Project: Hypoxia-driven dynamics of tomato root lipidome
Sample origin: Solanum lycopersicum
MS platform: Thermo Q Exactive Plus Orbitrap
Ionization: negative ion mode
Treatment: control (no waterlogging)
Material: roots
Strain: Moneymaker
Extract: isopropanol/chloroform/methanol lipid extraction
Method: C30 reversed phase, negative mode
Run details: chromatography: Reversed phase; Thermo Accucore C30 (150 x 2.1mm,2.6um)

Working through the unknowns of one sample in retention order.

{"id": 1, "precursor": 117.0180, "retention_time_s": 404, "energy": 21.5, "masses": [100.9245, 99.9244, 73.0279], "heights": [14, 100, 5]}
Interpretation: Reads as inorganic or metal-containing ion. (p = 0.80) The spectrum may be mixed.

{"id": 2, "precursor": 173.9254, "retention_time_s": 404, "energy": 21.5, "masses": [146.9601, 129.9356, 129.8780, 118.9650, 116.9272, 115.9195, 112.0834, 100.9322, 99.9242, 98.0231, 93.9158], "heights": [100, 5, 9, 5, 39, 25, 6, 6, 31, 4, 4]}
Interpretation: Reads as inorganic or metal-containing ion. (p = 0.80)

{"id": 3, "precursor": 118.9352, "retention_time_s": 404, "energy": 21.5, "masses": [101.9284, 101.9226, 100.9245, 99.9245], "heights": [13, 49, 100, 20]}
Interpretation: Reads as inorganic or metal-containing ion. This scan alone may not settle the call. (p = 0.78) The spectrum may be mixed.

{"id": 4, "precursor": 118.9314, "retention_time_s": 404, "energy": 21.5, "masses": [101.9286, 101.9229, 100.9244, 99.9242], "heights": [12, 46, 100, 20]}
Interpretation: Reads as inorganic or metal-containing ion. (p = 0.80) The spectrum may be mixed.

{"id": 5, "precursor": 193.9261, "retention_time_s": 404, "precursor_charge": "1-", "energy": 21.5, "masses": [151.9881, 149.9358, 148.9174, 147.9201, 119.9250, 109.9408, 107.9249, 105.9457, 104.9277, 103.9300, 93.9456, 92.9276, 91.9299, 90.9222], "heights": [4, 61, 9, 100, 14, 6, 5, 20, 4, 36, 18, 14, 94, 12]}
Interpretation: Reads as inorganic or metal-containing ion. (p = 0.80)

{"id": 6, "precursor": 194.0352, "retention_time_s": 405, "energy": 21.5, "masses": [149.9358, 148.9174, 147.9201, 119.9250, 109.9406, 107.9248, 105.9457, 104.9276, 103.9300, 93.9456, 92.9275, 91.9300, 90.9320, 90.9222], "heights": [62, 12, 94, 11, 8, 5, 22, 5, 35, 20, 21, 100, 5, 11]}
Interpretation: Reads as inorganic or metal-containing ion. (p = 0.80) The spectrum may be mixed.

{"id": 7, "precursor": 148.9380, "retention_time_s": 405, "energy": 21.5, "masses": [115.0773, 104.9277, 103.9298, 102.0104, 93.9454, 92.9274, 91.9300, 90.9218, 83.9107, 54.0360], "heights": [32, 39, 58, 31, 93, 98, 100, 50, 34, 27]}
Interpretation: Reads as inorganic or metal-containing ion. (p = 0.80) The spectrum may be mixed.

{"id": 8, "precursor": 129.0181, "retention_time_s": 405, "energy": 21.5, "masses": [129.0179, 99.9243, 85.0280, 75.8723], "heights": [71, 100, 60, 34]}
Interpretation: Reads as inorganic or metal-containing ion. This scan alone may not settle the call. (p = 0.78) The spectrum may be mixed.

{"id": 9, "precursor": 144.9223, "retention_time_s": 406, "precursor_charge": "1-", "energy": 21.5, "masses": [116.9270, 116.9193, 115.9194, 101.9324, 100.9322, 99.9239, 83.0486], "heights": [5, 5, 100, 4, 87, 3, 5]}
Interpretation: Reads as inorganic or metal-containing ion. (p = 0.80)

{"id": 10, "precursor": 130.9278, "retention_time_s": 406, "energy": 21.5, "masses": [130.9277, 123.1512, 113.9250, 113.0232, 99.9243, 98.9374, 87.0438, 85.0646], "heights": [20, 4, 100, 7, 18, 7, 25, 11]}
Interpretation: Reads as inorganic or metal-containing ion. (p = 0.80)

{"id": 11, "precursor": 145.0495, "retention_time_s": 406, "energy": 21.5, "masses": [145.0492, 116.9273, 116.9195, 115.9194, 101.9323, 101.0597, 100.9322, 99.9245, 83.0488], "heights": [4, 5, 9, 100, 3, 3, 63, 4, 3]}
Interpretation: Reads as inorganic or metal-containing ion. (p = 0.80) The spectrum may be mixed.

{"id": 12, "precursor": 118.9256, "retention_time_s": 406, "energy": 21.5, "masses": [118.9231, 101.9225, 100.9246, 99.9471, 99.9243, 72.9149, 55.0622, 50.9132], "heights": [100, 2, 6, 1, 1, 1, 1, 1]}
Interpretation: Reads as inorganic or metal-containing ion. (p = 0.80)

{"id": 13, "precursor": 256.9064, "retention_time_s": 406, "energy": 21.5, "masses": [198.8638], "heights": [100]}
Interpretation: Reads as inorganic or metal-containing ion. This scan alone may not settle the call. (p = 0.78)

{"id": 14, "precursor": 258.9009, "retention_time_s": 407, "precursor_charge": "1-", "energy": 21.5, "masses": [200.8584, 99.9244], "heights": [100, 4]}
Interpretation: Reads as inorganic or metal-containing ion. This scan alone may not settle the call. (p = 0.78)

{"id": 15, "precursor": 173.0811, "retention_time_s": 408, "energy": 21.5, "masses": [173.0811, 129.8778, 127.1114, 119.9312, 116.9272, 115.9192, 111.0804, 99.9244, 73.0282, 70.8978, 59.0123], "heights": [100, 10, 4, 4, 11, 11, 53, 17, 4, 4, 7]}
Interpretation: Reads as inorganic or metal-containing ion. This scan alone may not settle the call. (p = 0.78)

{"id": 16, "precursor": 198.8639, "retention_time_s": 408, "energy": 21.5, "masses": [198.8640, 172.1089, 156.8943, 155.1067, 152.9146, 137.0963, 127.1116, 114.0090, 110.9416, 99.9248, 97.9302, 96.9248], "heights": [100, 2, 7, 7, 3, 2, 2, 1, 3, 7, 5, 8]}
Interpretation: Reads as inorganic or metal-containing ion. (p = 0.80) The spectrum may be mixed.

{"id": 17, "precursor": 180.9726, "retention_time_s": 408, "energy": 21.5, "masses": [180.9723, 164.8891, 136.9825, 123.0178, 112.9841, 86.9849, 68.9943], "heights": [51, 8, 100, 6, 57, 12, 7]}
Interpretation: Reads as inorganic or metal-containing ion. (p = 0.80)

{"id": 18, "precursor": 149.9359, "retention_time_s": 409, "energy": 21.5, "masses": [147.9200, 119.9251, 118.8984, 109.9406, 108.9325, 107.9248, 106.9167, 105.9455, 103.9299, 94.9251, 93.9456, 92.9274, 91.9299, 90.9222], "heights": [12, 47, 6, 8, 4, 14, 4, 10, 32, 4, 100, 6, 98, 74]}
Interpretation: Reads as inorganic or metal-containing ion. (p = 0.80)

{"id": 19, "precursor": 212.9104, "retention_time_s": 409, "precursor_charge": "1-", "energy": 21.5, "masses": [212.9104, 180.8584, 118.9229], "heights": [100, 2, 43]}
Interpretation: Reads as inorganic or metal-containing ion. (p = 0.80)

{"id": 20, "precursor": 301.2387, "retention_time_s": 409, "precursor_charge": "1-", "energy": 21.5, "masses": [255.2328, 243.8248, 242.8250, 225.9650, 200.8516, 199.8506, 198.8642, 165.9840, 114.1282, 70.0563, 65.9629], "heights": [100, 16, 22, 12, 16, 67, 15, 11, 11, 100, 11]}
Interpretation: Ion formula C17H33O4-; adduct and structure open. Some main peaks are unassigned, so the spectrum may be mixed.

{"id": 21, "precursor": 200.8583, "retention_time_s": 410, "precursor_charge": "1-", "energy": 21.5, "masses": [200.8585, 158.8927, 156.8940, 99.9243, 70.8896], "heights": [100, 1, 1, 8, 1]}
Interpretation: Reads as inorganic or metal-containing ion. (p = 0.80)

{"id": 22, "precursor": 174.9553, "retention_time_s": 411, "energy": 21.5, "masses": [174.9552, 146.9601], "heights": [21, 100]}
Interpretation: Reads as inorganic or metal-containing ion. (p = 0.80)

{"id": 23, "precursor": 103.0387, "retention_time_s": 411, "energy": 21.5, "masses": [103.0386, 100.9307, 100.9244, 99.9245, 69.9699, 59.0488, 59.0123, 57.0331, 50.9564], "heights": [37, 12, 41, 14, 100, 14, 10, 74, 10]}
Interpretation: Losses from the precursor: CH2O2 to 57.0331. The spectrum may be mixed.

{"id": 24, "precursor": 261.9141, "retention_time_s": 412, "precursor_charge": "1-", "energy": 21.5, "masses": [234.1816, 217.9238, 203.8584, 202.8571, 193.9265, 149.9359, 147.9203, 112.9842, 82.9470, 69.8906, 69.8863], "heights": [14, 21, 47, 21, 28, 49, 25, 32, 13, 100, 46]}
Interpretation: Reads as inorganic or metal-containing ion. (p = 0.65)

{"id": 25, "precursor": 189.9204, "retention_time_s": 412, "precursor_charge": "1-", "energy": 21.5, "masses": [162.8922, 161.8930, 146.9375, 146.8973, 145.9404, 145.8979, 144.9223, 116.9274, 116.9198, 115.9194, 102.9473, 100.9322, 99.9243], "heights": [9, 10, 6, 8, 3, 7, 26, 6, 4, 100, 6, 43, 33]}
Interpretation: Reads as inorganic or metal-containing ion. (p = 0.80)

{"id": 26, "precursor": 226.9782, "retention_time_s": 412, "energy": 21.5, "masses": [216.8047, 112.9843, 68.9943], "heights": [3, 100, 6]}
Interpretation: Reads as inorganic or metal-containing ion. (p = 0.65)

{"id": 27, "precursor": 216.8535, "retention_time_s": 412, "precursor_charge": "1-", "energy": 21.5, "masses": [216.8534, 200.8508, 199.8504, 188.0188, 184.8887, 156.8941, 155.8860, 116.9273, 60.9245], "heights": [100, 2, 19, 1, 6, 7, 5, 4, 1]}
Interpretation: Reads as inorganic or metal-containing ion. (p = 0.80)

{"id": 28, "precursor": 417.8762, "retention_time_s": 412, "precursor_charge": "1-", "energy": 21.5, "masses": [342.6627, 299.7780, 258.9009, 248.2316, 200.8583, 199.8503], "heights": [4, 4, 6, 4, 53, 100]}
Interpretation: Reads as inorganic or metal-containing ion. (p = 0.80)

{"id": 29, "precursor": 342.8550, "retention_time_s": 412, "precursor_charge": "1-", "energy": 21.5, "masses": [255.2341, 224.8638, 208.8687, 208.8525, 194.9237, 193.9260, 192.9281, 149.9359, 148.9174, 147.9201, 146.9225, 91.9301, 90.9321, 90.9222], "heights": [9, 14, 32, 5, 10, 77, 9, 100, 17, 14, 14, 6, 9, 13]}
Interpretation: Reads as inorganic or metal-containing ion. (p = 0.80)
